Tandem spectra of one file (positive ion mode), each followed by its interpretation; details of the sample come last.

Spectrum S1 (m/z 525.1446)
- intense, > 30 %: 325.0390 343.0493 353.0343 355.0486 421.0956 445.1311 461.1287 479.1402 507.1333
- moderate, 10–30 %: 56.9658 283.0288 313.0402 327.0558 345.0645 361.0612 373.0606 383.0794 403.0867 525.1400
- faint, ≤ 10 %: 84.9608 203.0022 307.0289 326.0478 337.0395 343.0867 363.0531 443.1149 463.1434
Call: Precursor loses CH2O2 to 479.1402, CH2O2 + H2O to 461.1287. Candidate ion formulas, none certain: C25H25N4O7S+ 0.28. tR 145 s.

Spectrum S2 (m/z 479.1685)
- intense, > 30 %: 447.1414 [C24H24NaO7+ loss of CH4O] 479.1677 [C25H28NaO8+ (precursor)]
- moderate, 10–30 %: 429.1332 461.1556
- faint, ≤ 10 %: 91.9438 140.9174 141.1356 157.1049 165.0894 181.0836 303.0630 307.0591 [C16H12NaO5+] 317.0994 [C15H18NaO6+]
Call: Ion C25H28NaO8+, likely [M+Na]+ of C25H28O8; structure open. This ion alone may not settle the call. Confidence 0.78. tR 143 s.

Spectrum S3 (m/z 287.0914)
- intense, > 30 %: 149.0235 [C8H5O3+] 167.0340 [C8H7O4+] 269.0807 [C16H13O4+ loss of H2O]
Call: Ion C16H15O5+, likely [M+H]+ of C16H14O5; structure open. Confidence 0.86. tR 141 s.

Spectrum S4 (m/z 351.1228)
- intense, > 30 %: 95.0497 [C6H7O+] 137.0235 [C7H5O3+] 199.0754 [C13H11O2+] 227.0703 [C14H11O3+] 251.0702 [C16H11O3+] 269.0808 [C16H13O4+ loss of C5H6O] 351.1227 [C21H19O5+ (precursor)]
- moderate, 10–30 %: 159.0443 [C10H7O2+] 241.0853
- faint, ≤ 10 %: 123.0443 [C7H7O2+] 131.0494 [C9H7O+] 149.0234 [C8H5O3+] 167.0336 171.0804 [C12H11O+] 185.0596 195.0808 [C14H11O+] 223.0755 [C15H11O2+] 225.0907 226.0629 287.0907
Call: Ion C21H19O5+, likely [M+H]+ of C21H18O5; structure open. Confidence 0.85. tR 168 s.

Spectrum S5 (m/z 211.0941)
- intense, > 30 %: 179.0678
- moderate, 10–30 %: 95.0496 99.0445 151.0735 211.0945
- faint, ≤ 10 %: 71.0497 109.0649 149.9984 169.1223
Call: Precursor loses CH4O to 179.0678, C2H4O2 to 151.0735. Low-mass fragments fit 99.0445 C5H7O2+. Candidate ion formulas, none certain: C9H16NaO4+ 0.18. tR 70 s.

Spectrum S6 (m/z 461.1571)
- intense, > 30 %: 345.0733 [C19H14NaO5+] 346.0812 [C19H15NaO5+•] 429.1310 [C24H22NaO6+ loss of CH4O] 461.1580 [C25H26NaO7+ (precursor)]
- moderate, 10–30 %: 385.1047 [C22H18NaO5+ loss of C3H8O2]
- faint, ≤ 10 %: 303.0624 316.0703 355.0499 411.1193 427.1528
Call: Ion C25H26NaO7+, likely [M+Na]+ of C25H26O7; structure open. This ion alone may not settle the call. Confidence 0.88. tR 160 s.

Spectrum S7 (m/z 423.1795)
- intense, > 30 %: 165.0185 [C8H5O4+] 423.1809 [C25H27O6+ (precursor)]
- moderate, 10–30 %: 147.0441 [C9H7O2+] 149.0237 [C8H5O3+] 203.0707 [C12H11O3+] 285.0759 [C16H13O5+] 285.1120 [C17H17O4+] 405.1690
- faint, ≤ 10 %: 119.0496 161.0235 167.0342 183.0288 213.0545 [C13H9O3+] 215.0709 [C13H11O3+] 267.1019 [C17H15O3+] 269.0822 323.0919 323.1266 333.1135 335.1283 [C21H19O4+ loss of C4H8O2] 387.1594
Call: Ion C25H27O6+, likely [M+H]+ of C25H26O6; structure open. Confidence 0.76. tR 135 s.

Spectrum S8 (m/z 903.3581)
- intense, > 30 %: 291.0632 [C16H12NaO4+] 431.1475 [C24H24NaO6+] 463.1737 [C25H28NaO7+]
- faint, ≤ 10 %: 269.0786
Call: Tentative composition C50H56NaO14+. Confidence 0.78. tR 145 s.

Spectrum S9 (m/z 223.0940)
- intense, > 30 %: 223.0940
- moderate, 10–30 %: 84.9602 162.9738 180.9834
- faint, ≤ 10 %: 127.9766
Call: Tentative composition C10H16NaO4+. tR 60 s.

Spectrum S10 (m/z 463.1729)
- intense, > 30 %: 291.0627 [C16H12NaO4+] 431.1465 [C24H24NaO6+ loss of CH4O] 463.1727 [C25H28NaO7+ (precursor)]
- faint, ≤ 10 %: 269.0776 387.1206 391.1147 445.1617
Call: Ion C25H28NaO7+, likely [M+Na]+ of C25H28O7; structure open. Confidence 0.88. tR 144 s.

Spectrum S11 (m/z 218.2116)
- intense, > 30 %: 218.2114 [C12H28NO2+ (precursor)]
- moderate, 10–30 %: 86.0971 [C5H12N+] 88.0764 [C4H10NO+]
- faint, ≤ 10 %: 57.0707 [C4H9+] 58.0658 [C3H8N+] 70.0661 [C4H8N+] 71.0864 [C5H11+] 72.0814 [C4H10N+] 102.0917 [C5H12NO+] 106.0868 [C4H12NO2+] 109.9606 133.1341 157.1701 174.1845 200.2012 [C12H26NO+ loss of H2O] 213.0883
Call: Tentatively 2-[2-hydroxyethyl(octyl)amino]ethanol, CCCCCCCCN(CCO)CCO (C12H27NO2, [M+H]+). Likely class: Organonitrogen compounds. Confidence 0.56. tR 115 s.
Ranked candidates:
  2-[2-hydroxyethyl(octyl)amino]ethanol, CCCCCCCCN(CCO)CCO as [M+H]+, p=56%
  Dodecanoic acid, CCCCCCCCCCCC(=O)O as [M+NH4]+, p=7%
  other, p=37%

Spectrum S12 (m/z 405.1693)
- intense, > 30 %: 147.0441 [C9H7O2+] 149.0233 [C8H5O3+] 227.0705 [C14H11O3+] 303.1225 405.1698 [C25H25O5+ (precursor)]
- moderate, 10–30 %: 107.0857 [C8H11+] 137.0232 [C7H5O3+] 267.1007 281.0810 [C17H13O4+] 285.1119 387.1586
- faint, ≤ 10 %: 83.0497 119.0492 [C8H7O+] 125.0967 [C8H13O+] 161.0234 [C9H5O3+] 163.0396 167.0336 [C8H7O4+] 181.0134 187.0388 [C11H7O3+] 213.0560 215.0705 [C13H11O3+] 245.0806 269.0804 293.0817 303.0896 307.0977 323.0920 347.1278 [C22H19O4+ loss of C3H6O]
Call: Ion formula C25H25O5+; adduct and structure open. Confidence 0.92. tR 155 s.

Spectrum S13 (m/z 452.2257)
- intense, > 30 %: 84.0815 [C5H10N+] 298.2016 [C16H28NO4+] 452.2256 [C21H35NNaO8+ (precursor)]
- moderate, 10–30 %: 123.1170 [C9H15+] 166.1591 [C11H20N+]
- faint, ≤ 10 %: 61.0236 67.0058 95.0085 104.9926 183.1141 211.8715 246.0547 271.0157 407.0549
Call: Tentatively COC(=O)CCC(=O)OCCN1C(C)(C)CC(OC(=O)CCC(=O)OC)CC1(C)C (C21H35NO8, [M+Na]+). Confidence 0.50. tR 96 s.
Ranked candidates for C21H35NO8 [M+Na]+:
  COC(=O)CCC(=O)OCCN1C(C)(C)CC(OC(=O)CCC(=O)OC)CC1(C)C, p=50%
  other, p=50%

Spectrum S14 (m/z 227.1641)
- intense, > 30 %: 90.9772 109.1016 [C8H13+] 123.0805 [C8H11O+] 127.1118 [C8H15O+] 151.1121 [C10H15O+ loss of C3H8O2] 209.1533
- moderate, 10–30 %: 71.0498 [C4H7O+] 93.0703 [C7H9+] 99.0810 [C6H11O+] 107.0860 [C8H11+] 125.0961 [C8H13O+] 133.1012 [C10H13+ loss of C3H10O3] 149.1323 [C11H17+ loss of C2H6O3] 173.1328 [C13H17+ loss of 3 H2O] 191.1429 [C13H19O+ loss of 2 H2O]
- faint, ≤ 10 %: 67.0549 [C5H7+] 69.0343 [C4H5O+] 81.0705 [C6H9+] 85.0653 [C5H9O+] 95.0858 [C7H11+] 97.0652 [C6H9O+] 99.0444 [C5H7O2+] 109.0656 [C7H9O+] 167.1426 169.1222 [C10H17O2+ loss of C3H6O] 185.9280 203.9373 227.1635 [C13H23O3+ (precursor)]
Call: Ion C13H23O3+, likely [M+H]+ of C13H22O3; structure open. Confidence 0.87. tR 101 s.
Ranked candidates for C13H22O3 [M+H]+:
  6,6-dimethyl-2,5,10-undecanetrione, CC(=O)CCCC(C)(C)C(=O)CCC(C)=O, p=19%
  other, p=81%

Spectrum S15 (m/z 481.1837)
- intense, > 30 %: 183.0991 [C8H16NaO3+] 303.0638 [C17H12NaO4+] 481.1832 [C25H30NaO8+ (precursor)]
- moderate, 10–30 %: 143.1072 [C8H15O2+]
- faint, ≤ 10 %: 75.0924 96.0767 107.0857 [C8H11+] 113.1461 125.0970 [C8H13O+] 195.0990 [C9H16NaO3+] 290.2311 347.0884 400.3831 463.1682
Call: Tentative composition C25H30NaO8+. Confidence 0.68. tR 131 s.
Ranked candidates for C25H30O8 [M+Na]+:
  CC(C)(O)C(O)CCC(C)(O)C1Oc2ccc(C(=O)C=Cc3ccc(O)cc3)c(O)c2C1O, p=11%
  other, p=89%

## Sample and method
Species: Baliospermum solanifolium
Acquired on: Q Exactive
Preparation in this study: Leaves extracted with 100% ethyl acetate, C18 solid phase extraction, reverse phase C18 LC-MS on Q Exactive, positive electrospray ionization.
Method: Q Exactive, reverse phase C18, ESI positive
Extract: ethyl acetate (100%)
Material: leaves
Dataset: sdiv ecometabolomics toydataset
